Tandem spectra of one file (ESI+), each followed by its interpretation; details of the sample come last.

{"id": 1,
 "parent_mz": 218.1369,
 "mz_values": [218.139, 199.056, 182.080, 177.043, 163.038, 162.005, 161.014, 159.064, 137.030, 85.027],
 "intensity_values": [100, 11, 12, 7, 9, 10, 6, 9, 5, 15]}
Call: The ion is C10H20NO4+. A better scan would help confirm this. RT 0.6 min.

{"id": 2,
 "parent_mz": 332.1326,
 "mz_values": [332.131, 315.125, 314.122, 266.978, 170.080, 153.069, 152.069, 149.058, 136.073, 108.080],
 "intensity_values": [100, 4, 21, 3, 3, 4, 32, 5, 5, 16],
 "assignment": ["precursor", "", "C14H20NO7+ (H2O lost)", "", "C8H12NO3+", "C12H9+", "C8H10NO2+", "C9H9O2+", "", "C7H10N+"]}
Call: Tentatively Pyridoxine + O-Hex, Cc1ncc(COC2OC(CO)C(O)C(O)C2O)c(CO)c1O or a related isomer (C14H21NO8, [M+H]+). (p = 0.64). RT 0.4 min.
Structure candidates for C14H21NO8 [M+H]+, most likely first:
0.23 Pyridoxine + O-Hex, Cc1ncc(COC2OC(CO)C(O)C(O)C2O)c(CO)c1O
0.06 Cc1ncc(COCC2OC(O)C(O)C(O)C2O)c(CO)c1O
0.04 Cc1ncc(COC2(CO)OC(CO)C(O)C2O)c(CO)c1O
0.67 something else

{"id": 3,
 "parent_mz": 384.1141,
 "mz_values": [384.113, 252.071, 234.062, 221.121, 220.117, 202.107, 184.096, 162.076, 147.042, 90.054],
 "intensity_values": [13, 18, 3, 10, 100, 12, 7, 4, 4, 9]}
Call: The ion is C14H18N5O8+. RT 1.2 min.

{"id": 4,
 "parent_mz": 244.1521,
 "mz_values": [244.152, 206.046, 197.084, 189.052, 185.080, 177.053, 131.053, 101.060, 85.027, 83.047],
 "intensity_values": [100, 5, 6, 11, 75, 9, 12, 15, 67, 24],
 "assignment": ["precursor", "", "", "", "C9H13O4+ (C3H9N lost)", "", "", "C5H9O2+", "C4H5O2+", "C5H7O+"]}
Call: Best ion formula, uncertain: C12H22NO4+. A better scan would help confirm this. (p = 0.73). RT 1.5 min.

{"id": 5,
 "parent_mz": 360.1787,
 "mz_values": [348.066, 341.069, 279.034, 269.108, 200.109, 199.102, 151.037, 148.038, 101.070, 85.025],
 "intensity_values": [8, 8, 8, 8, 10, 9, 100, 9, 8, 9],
 "assignment": ["", "", "", "", "", "", "C8H7O3+", "C8H6NO2+", "", ""]}
Call: Best ion formula, uncertain: C20H26NO5+. A better scan would help confirm this. (p = 0.70). RT 1.1 min.

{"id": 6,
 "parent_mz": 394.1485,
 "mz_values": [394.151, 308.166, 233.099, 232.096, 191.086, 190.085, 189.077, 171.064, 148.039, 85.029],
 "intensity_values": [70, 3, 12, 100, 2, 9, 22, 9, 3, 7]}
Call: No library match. No confident formula. Precursor loses C6H10O5 to 232.096. Small ions: 85.029 C4H5O2+. RT 1.3 min.

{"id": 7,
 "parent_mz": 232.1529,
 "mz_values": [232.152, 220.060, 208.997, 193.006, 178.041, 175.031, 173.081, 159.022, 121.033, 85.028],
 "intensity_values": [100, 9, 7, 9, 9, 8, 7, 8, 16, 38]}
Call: The ion is C11H22NO4+. A better scan would help confirm this. RT 1.2 min.

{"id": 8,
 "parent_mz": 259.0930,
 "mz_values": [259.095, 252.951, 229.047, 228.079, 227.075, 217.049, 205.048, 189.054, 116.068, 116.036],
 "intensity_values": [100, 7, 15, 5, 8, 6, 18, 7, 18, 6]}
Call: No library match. No confident formula. RT 0.8 min.

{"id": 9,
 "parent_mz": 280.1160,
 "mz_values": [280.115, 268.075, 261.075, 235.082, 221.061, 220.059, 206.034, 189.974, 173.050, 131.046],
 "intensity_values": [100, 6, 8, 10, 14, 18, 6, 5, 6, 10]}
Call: Best ion formula, uncertain: C14H18NO5+. A better scan would help confirm this. RT 1.5 min.

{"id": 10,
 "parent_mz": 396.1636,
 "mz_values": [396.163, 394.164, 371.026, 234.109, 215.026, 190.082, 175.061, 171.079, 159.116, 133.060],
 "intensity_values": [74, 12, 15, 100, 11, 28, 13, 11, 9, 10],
 "assignment": ["precursor", "", "", "C13H16NO3+", "", "", "", "C12H11O+", "C12H15+", ""]}
Call: Ion C19H26NO8+, likely [M+H]+ of C19H25NO8; structure open. A better scan would help confirm this. (p = 0.84). RT 1.4 min.
Structure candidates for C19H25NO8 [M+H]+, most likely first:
0.10 CC(O)Cc1cc(=O)c2cc(OC3OC(CO)C(O)C(O)C3O)ccc2n1C (in silico)
0.90 something else

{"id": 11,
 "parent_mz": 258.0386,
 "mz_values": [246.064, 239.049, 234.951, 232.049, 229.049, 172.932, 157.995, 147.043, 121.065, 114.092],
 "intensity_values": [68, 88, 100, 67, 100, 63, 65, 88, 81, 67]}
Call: Best ion formula, uncertain: C8H13NNaO5S+. This ion alone may not settle the call. Much of the strong signal is not assigned to this ion. RT 1.3 min.

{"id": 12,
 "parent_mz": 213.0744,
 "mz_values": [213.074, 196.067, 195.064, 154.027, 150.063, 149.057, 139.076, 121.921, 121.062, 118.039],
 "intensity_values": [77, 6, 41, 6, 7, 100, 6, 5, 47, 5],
 "assignment": ["precursor", "", "C10H11O4+ (H2O lost)", "", "", "C9H9O2+ (CH2O2 + H2O lost)", "", "", "", ""]}
Call: Ion C10H13O5+, likely [M+H]+ of C10H12O5; structure open. (p = 0.75). RT 1.4 min.

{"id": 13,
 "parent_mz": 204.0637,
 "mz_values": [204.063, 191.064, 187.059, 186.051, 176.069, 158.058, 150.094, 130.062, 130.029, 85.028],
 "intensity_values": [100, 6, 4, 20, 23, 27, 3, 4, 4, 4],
 "assignment": ["precursor", "", "", "", "C10H10NO2+ (CO lost)", "C10H8NO+ (CH2O2 lost)", "", "", "", "C4H5O2+"]}
Call: Ion C11H10NO3+, likely [M+H]+ of C11H9NO3; structure open. A better scan would help confirm this. (p = 0.79). RT 1.4 min.

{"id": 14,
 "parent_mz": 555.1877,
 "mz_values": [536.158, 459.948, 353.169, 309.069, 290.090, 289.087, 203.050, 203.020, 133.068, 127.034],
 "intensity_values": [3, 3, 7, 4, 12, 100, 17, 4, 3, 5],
 "assignment": ["", "", "", "", "", "", "C6H12NaO6+", "", "", ""]}
Call: Ion C20H36NaO16+, likely [2M+Na]+ of C10H18O8; structure open. This ion alone may not settle the call. (p = 0.78). RT 0.6 min.

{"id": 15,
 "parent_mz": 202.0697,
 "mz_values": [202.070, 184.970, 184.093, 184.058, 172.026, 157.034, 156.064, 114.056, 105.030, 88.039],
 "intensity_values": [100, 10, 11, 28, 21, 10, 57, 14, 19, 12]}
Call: The ion is C8H12NO5+. A better scan would help confirm this. RT 0.8 min.

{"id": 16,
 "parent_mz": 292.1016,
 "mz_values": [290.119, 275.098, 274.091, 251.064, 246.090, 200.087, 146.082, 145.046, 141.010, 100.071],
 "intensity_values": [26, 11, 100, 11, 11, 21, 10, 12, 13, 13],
 "assignment": ["", "", "C11H16NO7+ (H2O lost)", "", "", "", "", "", "", ""]}
Call: Best ion formula, uncertain: C11H18NO8+. A better scan would help confirm this. (p = 0.85). RT 0.7 min.
Structure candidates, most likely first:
0.23 5-N-Acetyl-2-deoxy-2,3-didehydro-neuraminic acid, CC(=O)NC1C(O)C=C(C(=O)O)OC1C(O)C(O)CO as [M+H]+
0.12 N-acetylneuraminate, CC(=O)NC1C(O)CC(O)(C(=O)O)OC1C(O)C(O)CO as [M+H-H2O]+
0.04 N-acetyl-2,7-anhydro-alpha-neuraminic acid, CC(=O)NC1C(O)CC2(C(=O)O)OC(C(O)CO)C1O2 as [M+H]+
0.61 something else

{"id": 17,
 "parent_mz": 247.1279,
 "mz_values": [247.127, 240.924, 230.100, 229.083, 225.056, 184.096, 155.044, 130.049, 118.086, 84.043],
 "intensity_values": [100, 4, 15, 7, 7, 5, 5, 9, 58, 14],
 "assignment": ["precursor", "", "C10H16NO5+ (NH3 lost)", "", "", "C9H14NO3+ (CH5NO2 lost)", "", "C5H8NO3+", "C5H12NO2+", "C4H6NO+"]}
Call: Best ion formula, uncertain: C10H19N2O5+. (p = 0.63). RT 0.7 min.
Structure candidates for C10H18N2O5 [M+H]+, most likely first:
0.29 gamma-glutamylvaline, CC(C)C(NC(=O)CCC(N)C(=O)O)C(=O)O
0.15 2-amino-5-[[(1S)-1-carboxybutyl]amino]-5-oxopentanoic acid, CCCC(NC(=O)CCC(N)C(=O)O)C(=O)O
0.56 something else

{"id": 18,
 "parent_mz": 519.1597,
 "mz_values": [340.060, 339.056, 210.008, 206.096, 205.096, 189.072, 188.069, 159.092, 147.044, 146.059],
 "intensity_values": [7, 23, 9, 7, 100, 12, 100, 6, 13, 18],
 "assignment": ["", "", "", "C15H12N+", "C11H13N2O2+", "", "C11H10NO2+", "", "C9H7O2+", "C9H8NO+"]}
Call: Best ion formula, uncertain: C24H27N2O11+. (p = 0.69). RT 1.3 min.

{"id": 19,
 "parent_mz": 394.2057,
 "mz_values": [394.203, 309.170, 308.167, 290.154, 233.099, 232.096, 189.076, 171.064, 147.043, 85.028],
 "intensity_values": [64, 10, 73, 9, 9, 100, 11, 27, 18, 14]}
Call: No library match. Tentative formulas, best first: C21H32NO4S+ (84% of fragment height). Small ions: 85.028 C4H5O2+. RT 1.3 min.

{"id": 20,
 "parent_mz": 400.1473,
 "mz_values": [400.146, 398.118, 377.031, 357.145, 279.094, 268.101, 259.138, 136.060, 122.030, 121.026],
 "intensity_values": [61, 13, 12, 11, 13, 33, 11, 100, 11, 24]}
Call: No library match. No confident formula. Precursor loses C5H8O4 to 268.101. RT 0.7 min.

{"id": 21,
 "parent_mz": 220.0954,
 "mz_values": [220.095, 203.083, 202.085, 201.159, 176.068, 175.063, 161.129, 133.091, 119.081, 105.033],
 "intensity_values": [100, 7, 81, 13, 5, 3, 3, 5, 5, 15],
 "assignment": ["precursor", "", "C12H12NO2+ (H2O lost)", "", "C10H10NO2+ (C2H4O lost)", "", "", "", "", "C7H5O+"]}
Call: The ion is C12H14NO3+. A better scan would help confirm this. (p = 0.98). RT 1.4 min.

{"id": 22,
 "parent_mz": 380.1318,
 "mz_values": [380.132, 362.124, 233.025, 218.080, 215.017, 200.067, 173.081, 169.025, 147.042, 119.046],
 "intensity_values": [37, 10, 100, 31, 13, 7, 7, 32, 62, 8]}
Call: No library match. No confident formula. RT 1.5 min.

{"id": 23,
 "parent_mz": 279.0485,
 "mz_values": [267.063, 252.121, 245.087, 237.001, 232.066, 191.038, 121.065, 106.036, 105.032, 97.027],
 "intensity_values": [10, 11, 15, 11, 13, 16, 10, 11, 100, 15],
 "assignment": ["", "", "", "", "", "", "", "", "C7H5O+", "C5H5O2+"]}
Call: Best ion formula, uncertain: C13H11O7+. A better scan would help confirm this. (p = 0.80). RT 1.6 min.

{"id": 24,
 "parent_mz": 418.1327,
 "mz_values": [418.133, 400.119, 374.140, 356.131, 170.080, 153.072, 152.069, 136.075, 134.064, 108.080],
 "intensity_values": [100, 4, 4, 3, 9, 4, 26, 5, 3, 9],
 "assignment": ["precursor", "C17H22NO10+ (H2O lost)", "C16H24NO9+ (CO2 lost)", "C16H22NO8+ (CH2O3 lost)", "C8H12NO3+", "", "C8H10NO2+", "C8H10NO+", "", "C7H10N+"]}
Call: Tentatively Cc1ncc(COC2OC(COC(=O)CC(=O)O)C(O)C(O)C2O)c(CO)c1O or a related isomer (C17H23NO11, [M+H]+). A better scan would help confirm this. (p = 0.66). RT 0.9 min.
Structure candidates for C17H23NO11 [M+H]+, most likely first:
0.66 Cc1ncc(COC2OC(COC(=O)CC(=O)O)C(O)C(O)C2O)c(CO)c1O
0.34 something else

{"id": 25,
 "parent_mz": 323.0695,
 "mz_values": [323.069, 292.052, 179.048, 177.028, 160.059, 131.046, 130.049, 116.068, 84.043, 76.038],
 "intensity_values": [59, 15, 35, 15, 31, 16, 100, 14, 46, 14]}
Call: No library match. No confident formula. Small ions: 116.068 C5H10NO2+, 76.038 C2H6NO2+. RT 0.8 min.

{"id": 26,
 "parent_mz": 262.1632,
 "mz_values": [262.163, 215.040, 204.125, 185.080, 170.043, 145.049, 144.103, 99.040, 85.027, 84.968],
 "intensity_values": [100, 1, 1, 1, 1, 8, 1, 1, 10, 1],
 "assignment": ["precursor", "", "", "C9H13O4+ (C3H11NO lost)", "", "C6H9O4+", "", "", "C4H5O2+", ""]}
Call: Best ion formula, uncertain: C12H24NO5+. (p = 0.81). RT 0.6 min.

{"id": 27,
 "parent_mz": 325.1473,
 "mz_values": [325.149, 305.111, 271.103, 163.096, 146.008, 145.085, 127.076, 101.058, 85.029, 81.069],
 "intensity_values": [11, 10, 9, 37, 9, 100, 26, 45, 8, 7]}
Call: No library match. No confident formula. Small ions: 81.069 C6H9+. RT 1.1 min.

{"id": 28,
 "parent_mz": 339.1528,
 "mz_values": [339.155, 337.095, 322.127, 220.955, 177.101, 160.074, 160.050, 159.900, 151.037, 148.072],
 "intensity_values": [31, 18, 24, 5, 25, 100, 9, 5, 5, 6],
 "assignment": ["precursor", "", "C16H20NO6+ (NH3 lost)", "", "C10H13N2O+", "C10H10NO+", "", "", "C8H7O3+", ""]}
Call: Ion C16H23N2O6+, likely [M+H]+ of C16H22N2O6; structure open. A better scan would help confirm this. (p = 0.85). RT 0.5 min.
Structure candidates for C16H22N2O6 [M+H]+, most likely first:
0.07 NCCc1c[nH]c2ccc(OC3OC(CO)C(O)C(O)C3O)cc12 (in silico)
0.03 NCCc1cn(C2CC(O)C(O)C(O)(CO)O2)c2ccc(O)cc12
0.90 something else

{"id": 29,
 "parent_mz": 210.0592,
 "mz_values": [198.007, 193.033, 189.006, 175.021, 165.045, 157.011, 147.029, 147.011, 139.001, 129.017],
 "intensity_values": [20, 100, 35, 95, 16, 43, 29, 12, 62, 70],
 "assignment": ["", "C6H9O7+ (NH3 lost)", "", "C6H7O6+ (H2O + NH3 lost)", "", "C6H5O5+ (2 H2O + NH3 lost)", "C5H7O5+ (CH5NO2 lost)", "", "", "C5H5O4+ (CH7NO3 lost)"]}
Call: Best ion formula, uncertain: C6H12NO7+. (p = 0.69). RT 0.3 min.

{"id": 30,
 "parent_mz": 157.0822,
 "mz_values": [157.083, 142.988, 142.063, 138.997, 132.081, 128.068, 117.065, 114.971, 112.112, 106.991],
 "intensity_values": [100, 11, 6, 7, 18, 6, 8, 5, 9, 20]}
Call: Best ion formula, uncertain: C6H14NaO3+. This ion alone may not settle the call. RT 1.3 min.

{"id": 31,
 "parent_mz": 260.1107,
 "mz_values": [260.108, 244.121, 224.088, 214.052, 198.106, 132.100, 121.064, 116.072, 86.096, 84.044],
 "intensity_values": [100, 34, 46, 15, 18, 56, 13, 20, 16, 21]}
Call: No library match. No confident formula. Precursor loses 2 H2O to 224.088. Small ions: 86.096 C5H12N+, 84.044 C4H6NO+. Possible markers: 86.096 (leucine or isoleucine immonium), 84.044 (glutamate or glutamine fragment). RT 1.4 min.

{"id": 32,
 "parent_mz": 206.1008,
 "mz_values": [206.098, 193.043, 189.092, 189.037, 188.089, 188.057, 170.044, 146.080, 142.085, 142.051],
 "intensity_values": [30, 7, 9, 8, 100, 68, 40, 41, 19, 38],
 "assignment": ["", "", "", "", "C8H14NO4+ (H2O lost)", "", "", "C6H12NO3+ (C2H4O2 lost)", "C7H12NO2+ (CH2O2 + H2O lost)", ""]}
Call: The ion is C8H16NO5+. A better scan would help confirm this. (p = 0.96). RT 0.4 min.

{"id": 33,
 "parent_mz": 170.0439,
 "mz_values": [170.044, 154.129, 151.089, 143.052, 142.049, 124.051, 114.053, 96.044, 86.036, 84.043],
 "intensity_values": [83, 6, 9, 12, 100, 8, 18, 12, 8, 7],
 "assignment": ["precursor", "", "", "", "C6H8NO3+ (CO lost)", "", "C5H8NO2+ (C2O2 lost)", "C5H6NO+ (C2H2O3 lost)", "", "C4H6NO+ (C3H2O3 lost)"]}
Call: Best ion formula, uncertain: C7H8NO4+. (p = 0.83). RT 0.4 min.

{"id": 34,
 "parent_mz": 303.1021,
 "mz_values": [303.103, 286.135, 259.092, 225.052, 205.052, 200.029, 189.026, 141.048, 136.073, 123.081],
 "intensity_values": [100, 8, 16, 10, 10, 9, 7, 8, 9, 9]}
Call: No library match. No confident formula. Precursor loses C6H6 to 225.052, C6H10O5 to 141.048. RT 1.0 min.

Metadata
Organism or sample type: Citrus sinensis
Mass spectrometer: maXis 4G
Preparation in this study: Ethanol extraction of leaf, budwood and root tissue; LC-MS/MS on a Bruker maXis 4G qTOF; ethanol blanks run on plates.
Sample: health: Survivor; disease rating: 2.5; genotype: rootstock Sour Orange; setting: orchard grove; strain: Parson Brown scion; material: Roots; extract: ethanol
Dataset: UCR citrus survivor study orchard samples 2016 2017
